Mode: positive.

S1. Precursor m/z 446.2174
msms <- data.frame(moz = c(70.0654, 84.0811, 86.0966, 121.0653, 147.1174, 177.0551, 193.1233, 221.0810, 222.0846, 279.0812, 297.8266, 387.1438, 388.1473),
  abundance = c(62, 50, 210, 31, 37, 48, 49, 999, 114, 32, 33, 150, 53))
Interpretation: Ion formula probably C24H32NO7+. Eluted at 164 s.
Assigned peaks: 70.0654 = C4H8N+; 84.0811 = C5H10N+; 86.0966 = C5H12N+; 177.0551 = C10H9O3+; 193.1233 = C12H17O2+; 221.0810 = C12H13O4+; 387.1438 = C21H23O7+ loss of C3H9N

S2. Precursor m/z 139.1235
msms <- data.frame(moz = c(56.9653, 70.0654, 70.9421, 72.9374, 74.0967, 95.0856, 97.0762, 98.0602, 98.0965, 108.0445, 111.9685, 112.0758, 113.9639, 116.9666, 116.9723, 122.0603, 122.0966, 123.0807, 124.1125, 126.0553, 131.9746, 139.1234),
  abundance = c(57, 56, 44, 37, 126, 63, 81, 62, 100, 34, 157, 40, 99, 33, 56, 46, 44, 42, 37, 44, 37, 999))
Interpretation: Ion formula probably C8H15N2+. This spectrum alone may not be enough to confirm it. Eluted at 165 s.

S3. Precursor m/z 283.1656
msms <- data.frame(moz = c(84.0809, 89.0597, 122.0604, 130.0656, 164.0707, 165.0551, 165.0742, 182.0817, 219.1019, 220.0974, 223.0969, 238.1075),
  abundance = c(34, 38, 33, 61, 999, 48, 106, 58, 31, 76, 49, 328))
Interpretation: Ion formula probably C14H23N2O4+. Eluted at 165 s.
Assigned peaks: 130.0656 = C9H8N+; 164.0707 = C9H10NO2+; 165.0551 = C9H9O3+; 182.0817 = C9H12NO3+; 220.0974 = C12H14NO3+ loss of C2H9NO; 223.0969 = C12H15O4+ loss of C2H8N2; 238.1075 = C12H16NO4+ loss of C2H7N

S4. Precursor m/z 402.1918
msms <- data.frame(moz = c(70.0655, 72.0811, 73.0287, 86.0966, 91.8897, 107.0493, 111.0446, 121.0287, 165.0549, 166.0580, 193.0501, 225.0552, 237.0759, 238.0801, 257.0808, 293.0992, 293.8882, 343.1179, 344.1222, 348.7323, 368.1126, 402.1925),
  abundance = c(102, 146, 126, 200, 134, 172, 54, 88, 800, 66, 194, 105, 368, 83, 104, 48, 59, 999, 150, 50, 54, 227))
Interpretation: Ion formula probably C22H28NO6+. This scan alone may not settle the call. Eluted at 166 s.
Assigned peaks: 70.0655 = C4H8N+; 72.0811 = C4H10N+; 73.0287 = C3H5O2+; 86.0966 = C5H12N+; 107.0493 = C7H7O+; 111.0446 = C6H7O2+; 121.0287 = C7H5O2+; 165.0549 = C9H9O3+; 193.0501 = C10H9O4+; 225.0552 = C14H9O3+; 237.0759 = C12H13O5+; 257.0808 = C15H13O4+; 343.1179 = C19H19O6+ loss of C3H9N; 402.1925 = C22H28NO6+ (precursor)

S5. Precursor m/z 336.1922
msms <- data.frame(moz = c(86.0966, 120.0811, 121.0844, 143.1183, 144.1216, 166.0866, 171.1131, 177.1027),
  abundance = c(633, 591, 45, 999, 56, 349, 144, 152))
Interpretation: [M+H]+ of C17H25N3O4; a weak lead is Gly-Leu-Phe, CC(C)CC(NC(=O)CN)C(=O)NC(Cc1ccccc1)C(=O)O or something close to it. Eluted at 167 s.
Assigned peaks: 86.0966 = C5H12N+; 120.0811 = C8H10N+; 143.1183 = C7H15N2O+; 166.0866 = C9H12NO2+; 171.1131 = C8H15N2O2+; 177.1027 = C10H13N2O+
Structure candidates for C17H25N3O4 [M+H]+, most likely first: 0.29 Gly-Leu-Phe, CC(C)CC(NC(=O)CN)C(=O)NC(Cc1ccccc1)C(=O)O; 0.05 Gly-Phe-Leu, CC(C)CC(NC(=O)C(Cc1ccccc1)NC(=O)CN)C(=O)O; 0.05 Gly-Phe-Ile, CCC(C)C(NC(=O)C(Cc1ccccc1)NC(=O)CN)C(=O)O; 0.05 Gly-Ile-Phe, CCC(C)C(NC(=O)CN)C(=O)NC(Cc1ccccc1)C(=O)O; 0.56 none of these

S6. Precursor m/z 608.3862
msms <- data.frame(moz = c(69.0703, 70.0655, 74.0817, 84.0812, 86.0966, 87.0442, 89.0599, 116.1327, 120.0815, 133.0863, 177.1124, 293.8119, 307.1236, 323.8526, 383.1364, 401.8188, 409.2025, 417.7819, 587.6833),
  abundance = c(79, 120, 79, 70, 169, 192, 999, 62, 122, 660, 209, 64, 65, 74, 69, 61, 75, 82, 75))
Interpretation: [M+NH4]+ of C26H54O14, probably HO-PEG13-OH, OCCOCCOCCOCCOCCOCCOCCOCCOCCOCCOCCOCCOCCO. Class: Organooxygen compounds. Eluted at 168 s.
Assigned peaks: 69.0703 = C5H9+; 87.0442 = C4H7O2+; 89.0599 = C4H9O2+; 133.0863 = C6H13O3+; 177.1124 = C8H17O4+
Structure candidates for C26H54O14 [M+NH4]+, most likely first: 0.82 HO-PEG13-OH, OCCOCCOCCOCCOCCOCCOCCOCCOCCOCCOCCOCCOCCO; 0.18 none of these

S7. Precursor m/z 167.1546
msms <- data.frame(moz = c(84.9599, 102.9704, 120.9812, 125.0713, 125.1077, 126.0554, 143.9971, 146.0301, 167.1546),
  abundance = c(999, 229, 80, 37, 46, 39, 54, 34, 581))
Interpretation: Ion formula probably C10H19N2+. This spectrum alone may not be enough to confirm it. Much of the strong signal is not assigned to this ion. Eluted at 169 s.

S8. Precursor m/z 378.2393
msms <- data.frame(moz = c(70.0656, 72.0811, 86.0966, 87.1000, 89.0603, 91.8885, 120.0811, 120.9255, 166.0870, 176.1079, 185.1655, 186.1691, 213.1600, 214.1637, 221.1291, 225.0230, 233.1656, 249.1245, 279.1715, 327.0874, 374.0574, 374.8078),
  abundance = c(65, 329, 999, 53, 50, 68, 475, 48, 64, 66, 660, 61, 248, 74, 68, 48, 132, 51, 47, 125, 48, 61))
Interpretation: [M+H]+ of C20H31N3O4; a weak lead is Val-Ile-Phe, CCC(C)C(NC(=O)C(N)C(C)C)C(=O)NC(Cc1ccccc1)C(=O)O or something close to it. Class: Polypeptides. Eluted at 170 s.
Assigned peaks: 70.0656 = C4H8N+; 72.0811 = C4H10N+; 86.0966 = C5H12N+; 120.0811 = C8H10N+; 166.0870 = C9H12NO2+; 176.1079 = C11H14NO+; 185.1655 = C10H21N2O+; 213.1600 = C11H21N2O2+; 221.1291 = C12H17N2O2+; 233.1656 = C14H21N2O+; 249.1245 = C13H17N2O3+; 279.1715 = C15H23N2O3+ loss of C5H9NO
Structure candidates for C20H31N3O4 [M+H]+, most likely first: 0.19 Val-Leu-Phe, CC(C)CC(NC(=O)C(N)C(C)C)C(=O)NC(Cc1ccccc1)C(=O)O; 0.08 Val-Ile-Phe, CCC(C)C(NC(=O)C(N)C(C)C)C(=O)NC(Cc1ccccc1)C(=O)O; 0.73 none of these

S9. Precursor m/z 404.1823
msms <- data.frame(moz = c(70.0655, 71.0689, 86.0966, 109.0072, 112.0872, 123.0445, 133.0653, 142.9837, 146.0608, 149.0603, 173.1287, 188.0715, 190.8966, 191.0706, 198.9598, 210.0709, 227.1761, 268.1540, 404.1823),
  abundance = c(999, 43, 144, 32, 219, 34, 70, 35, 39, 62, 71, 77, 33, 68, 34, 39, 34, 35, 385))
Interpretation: Ion formula probably C20H26N3O6+. This ion alone may not settle the call. Eluted at 171 s.
Assigned peaks: 70.0655 = C4H8N+; 86.0966 = C5H12N+; 112.0872 = C5H10N3+; 133.0653 = C9H9O+; 149.0603 = C9H9O2+; 173.1287 = C8H17N2O2+; 188.0715 = C11H10NO2+; 191.0706 = C11H11O3+; 404.1823 = C20H26N3O6+ (precursor)

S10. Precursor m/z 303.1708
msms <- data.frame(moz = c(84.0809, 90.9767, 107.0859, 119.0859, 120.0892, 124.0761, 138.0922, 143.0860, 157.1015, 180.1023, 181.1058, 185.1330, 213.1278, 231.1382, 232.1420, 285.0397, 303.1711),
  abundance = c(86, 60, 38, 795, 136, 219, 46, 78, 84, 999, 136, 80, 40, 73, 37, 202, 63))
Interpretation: The ion is C17H23N2O3+. This scan alone may not settle the call. Eluted at 171 s.
Assigned peaks: 84.0809 = C5H10N+; 119.0859 = C9H11+; 124.0761 = C7H10NO+; 138.0922 = C8H12NO+; 143.0860 = C11H11+; 157.1015 = C12H13+; 180.1023 = C10H14NO2+; 185.1330 = C14H17+; 213.1278 = C15H17O+ loss of C2H6N2O2; 231.1382 = C15H19O2+ loss of C2H4N2O; 303.1711 = C17H23N2O3+ (precursor)

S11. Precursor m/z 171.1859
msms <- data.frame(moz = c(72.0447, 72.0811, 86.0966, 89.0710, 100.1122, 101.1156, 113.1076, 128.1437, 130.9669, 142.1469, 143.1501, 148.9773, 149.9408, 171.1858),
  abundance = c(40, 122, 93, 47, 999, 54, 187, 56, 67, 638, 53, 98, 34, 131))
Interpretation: Ion C10H23N2+, likely [M+H]+ of C10H22N2; structure open. Eluted at 174 s.
Assigned peaks: 72.0811 = C4H10N+ loss of C6H13N; 86.0966 = C5H12N+ loss of C5H11N; 100.1122 = C6H14N+ loss of C4H9N; 113.1076 = C6H13N2+ loss of C4H10; 128.1437 = C8H18N+ loss of C2H5N; 171.1858 = C10H23N2+ (precursor)
Structure candidates for C10H22N2 [M+H]+, most likely first: 0.17 N,N,N',N'-tetraethylethene-1,2-diamine, CCN(C=CN(CC)CC)CC; 0.83 none of these

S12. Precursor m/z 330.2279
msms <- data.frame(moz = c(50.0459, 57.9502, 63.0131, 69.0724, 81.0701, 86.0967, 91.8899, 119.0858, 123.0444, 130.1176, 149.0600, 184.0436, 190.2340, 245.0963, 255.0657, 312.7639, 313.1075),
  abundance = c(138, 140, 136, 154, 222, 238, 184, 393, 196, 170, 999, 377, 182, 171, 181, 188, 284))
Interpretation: The ion is C17H32NO5+. Eluted at 174 s.

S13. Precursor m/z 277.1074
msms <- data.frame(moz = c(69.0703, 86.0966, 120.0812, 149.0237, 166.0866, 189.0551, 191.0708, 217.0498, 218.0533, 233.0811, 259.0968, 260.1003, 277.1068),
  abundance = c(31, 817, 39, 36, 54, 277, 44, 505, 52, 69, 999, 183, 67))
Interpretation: Losses from the precursor: H2O to 259.0968. By mass alone: 166.0866 C9H12NO2+, 86.0966 C5H12N+. Commonly read as 86.0966 (leucine or isoleucine immonium), though other structures fit. No confident formula. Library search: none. Eluted at 174 s.

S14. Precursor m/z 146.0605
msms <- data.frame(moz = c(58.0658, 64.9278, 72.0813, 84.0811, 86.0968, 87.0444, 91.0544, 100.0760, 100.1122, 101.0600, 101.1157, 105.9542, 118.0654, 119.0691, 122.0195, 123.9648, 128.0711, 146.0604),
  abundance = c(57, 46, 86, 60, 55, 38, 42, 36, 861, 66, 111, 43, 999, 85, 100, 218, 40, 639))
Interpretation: The ion is C9H8NO+. Eluted at 176 s.

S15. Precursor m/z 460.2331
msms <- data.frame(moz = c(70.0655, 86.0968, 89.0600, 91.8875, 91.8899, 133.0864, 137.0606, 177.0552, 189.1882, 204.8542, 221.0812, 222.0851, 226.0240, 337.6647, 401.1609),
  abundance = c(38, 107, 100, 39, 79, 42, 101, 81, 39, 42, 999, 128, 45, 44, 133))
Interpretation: Ion formula probably C25H34NO7+. Eluted at 177 s.
Assigned peaks: 86.0968 = C5H12N+; 137.0606 = C8H9O2+; 177.0552 = C10H9O3+; 221.0812 = C12H13O4+; 401.1609 = C22H25O7+ loss of C3H9N
Structure candidates for C25H34NO7 [M]+, most likely first: 0.11 COc1cc(CC(CO)Oc2ccc(C=CC(=O)OCC[N+](C)(C)C)cc2OC)ccc1O (in silico); 0.89 none of these

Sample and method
Species: Homo sapiens
Mass spectrometer: Q Exactive
Preparation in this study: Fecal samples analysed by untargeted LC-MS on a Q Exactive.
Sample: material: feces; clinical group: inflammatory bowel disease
Dataset: IBD Stool Samples Metabolomics
Tags: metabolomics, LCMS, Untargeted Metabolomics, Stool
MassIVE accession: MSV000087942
